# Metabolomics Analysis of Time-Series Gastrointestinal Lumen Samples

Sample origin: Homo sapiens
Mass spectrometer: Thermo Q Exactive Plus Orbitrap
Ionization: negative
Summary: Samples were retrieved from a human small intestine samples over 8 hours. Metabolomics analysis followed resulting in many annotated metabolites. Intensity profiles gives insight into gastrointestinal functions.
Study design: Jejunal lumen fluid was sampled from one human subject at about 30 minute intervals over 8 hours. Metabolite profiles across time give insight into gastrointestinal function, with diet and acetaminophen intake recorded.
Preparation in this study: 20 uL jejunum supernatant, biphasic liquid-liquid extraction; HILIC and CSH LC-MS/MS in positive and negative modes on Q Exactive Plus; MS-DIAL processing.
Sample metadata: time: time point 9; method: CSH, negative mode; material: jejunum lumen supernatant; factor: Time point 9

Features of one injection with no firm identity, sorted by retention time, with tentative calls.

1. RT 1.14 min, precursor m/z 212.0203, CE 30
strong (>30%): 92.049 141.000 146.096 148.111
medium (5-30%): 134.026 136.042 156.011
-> Not annotated. The spectrum may be mixed.

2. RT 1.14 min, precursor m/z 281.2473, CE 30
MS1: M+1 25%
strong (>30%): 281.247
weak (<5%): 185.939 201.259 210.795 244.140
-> Ion formula probably C18H33O2-. Possibly formed in the source.

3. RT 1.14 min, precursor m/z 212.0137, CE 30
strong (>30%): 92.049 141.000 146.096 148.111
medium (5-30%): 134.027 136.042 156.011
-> No annotation.

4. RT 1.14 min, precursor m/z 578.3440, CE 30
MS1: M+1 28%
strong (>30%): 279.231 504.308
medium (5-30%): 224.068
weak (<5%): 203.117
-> Fragment formulas: 504.308 C25H47NO7P-, 279.231 C18H31O2-, 224.068 C7H15NO5P-. Probably LPC 18:2, C26H50NO7P, as [M+CH3COO]-.

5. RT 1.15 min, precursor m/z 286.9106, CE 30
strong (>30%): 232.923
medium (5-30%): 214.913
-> Reads as metal adduct ion.

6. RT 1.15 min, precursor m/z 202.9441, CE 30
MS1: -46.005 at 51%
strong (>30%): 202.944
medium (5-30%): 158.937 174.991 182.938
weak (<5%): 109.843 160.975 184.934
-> Reads as inorganic or metal-containing ion.

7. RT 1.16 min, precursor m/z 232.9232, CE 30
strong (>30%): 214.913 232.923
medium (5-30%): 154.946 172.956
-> Reads as inorganic or metal-containing ion.

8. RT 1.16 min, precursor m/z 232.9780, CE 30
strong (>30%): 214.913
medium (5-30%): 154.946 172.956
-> Reads as inorganic or metal-containing ion. The spectrum may be mixed.

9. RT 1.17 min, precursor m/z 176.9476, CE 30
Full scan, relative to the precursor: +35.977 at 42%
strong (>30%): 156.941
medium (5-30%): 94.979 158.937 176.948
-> Mass differences fit H2O to 158.937, HF to 156.941.

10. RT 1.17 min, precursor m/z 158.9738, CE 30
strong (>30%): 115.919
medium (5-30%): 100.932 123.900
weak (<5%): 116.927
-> Reads as inorganic or metal-containing ion.

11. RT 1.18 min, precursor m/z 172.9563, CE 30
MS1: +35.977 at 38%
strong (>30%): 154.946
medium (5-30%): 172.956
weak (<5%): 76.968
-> Mass differences fit H2O to 154.946. Ion formula probably C7H3Cl2O-. Possibly formed in the source.

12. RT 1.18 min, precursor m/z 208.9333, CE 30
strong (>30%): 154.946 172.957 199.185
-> Reads as inorganic or metal-containing ion.

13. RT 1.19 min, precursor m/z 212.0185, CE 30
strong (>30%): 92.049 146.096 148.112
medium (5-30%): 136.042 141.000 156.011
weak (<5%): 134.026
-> No confident match or formula. The spectrum may be mixed.

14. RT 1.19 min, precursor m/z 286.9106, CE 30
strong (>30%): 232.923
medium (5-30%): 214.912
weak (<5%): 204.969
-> Reads as metal adduct ion.

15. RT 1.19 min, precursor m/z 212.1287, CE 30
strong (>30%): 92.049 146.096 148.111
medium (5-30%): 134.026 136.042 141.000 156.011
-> Mass differences fit CH2O2 + H2O to 148.111. The spectrum may be mixed.

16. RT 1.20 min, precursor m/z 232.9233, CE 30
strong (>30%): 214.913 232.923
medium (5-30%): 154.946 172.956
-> Reads as inorganic or metal-containing ion.

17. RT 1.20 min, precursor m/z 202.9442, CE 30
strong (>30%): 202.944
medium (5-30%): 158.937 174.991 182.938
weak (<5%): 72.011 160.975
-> Reads as inorganic or metal-containing ion.

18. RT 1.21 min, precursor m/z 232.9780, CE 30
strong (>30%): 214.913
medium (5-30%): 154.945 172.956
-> Reads as inorganic or metal-containing ion. The spectrum may be mixed.

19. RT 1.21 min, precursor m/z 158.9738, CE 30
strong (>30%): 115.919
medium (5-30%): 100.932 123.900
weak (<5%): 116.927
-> Reads as inorganic or metal-containing ion.

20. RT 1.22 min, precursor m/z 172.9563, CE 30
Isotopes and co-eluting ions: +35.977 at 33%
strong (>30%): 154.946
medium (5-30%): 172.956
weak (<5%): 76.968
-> Mass differences fit H2O to 154.946. Ion formula probably C7H3Cl2O-. Possibly formed in the source.

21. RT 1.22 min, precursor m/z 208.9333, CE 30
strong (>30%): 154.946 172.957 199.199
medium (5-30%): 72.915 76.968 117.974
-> Reads as inorganic or metal-containing ion.

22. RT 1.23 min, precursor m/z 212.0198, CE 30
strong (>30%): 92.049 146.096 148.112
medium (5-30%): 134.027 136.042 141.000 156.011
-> No confident match or formula. The spectrum may be mixed.

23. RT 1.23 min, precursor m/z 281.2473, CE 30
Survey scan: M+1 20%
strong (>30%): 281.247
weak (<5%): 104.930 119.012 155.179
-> The ion is C18H33O2-.

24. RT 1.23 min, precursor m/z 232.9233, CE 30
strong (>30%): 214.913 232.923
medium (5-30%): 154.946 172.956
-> Reads as inorganic or metal-containing ion.

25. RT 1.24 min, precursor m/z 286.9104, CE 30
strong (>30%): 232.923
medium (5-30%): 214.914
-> Reads as inorganic or metal-containing ion. A better scan would help confirm this.

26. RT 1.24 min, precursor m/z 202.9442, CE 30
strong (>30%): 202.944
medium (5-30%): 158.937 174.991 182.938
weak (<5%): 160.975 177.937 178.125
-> Reads as inorganic or metal-containing ion.

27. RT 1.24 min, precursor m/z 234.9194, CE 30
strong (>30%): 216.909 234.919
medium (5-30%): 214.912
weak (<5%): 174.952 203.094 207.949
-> Mass differences fit H2O to 216.909, HF to 214.912.

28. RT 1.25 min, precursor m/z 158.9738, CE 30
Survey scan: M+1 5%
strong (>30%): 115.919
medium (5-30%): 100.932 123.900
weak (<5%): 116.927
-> Reads as inorganic or metal-containing ion.

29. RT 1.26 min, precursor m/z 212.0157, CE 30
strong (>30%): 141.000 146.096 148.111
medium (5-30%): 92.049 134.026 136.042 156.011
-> No annotation. The spectrum may be mixed.
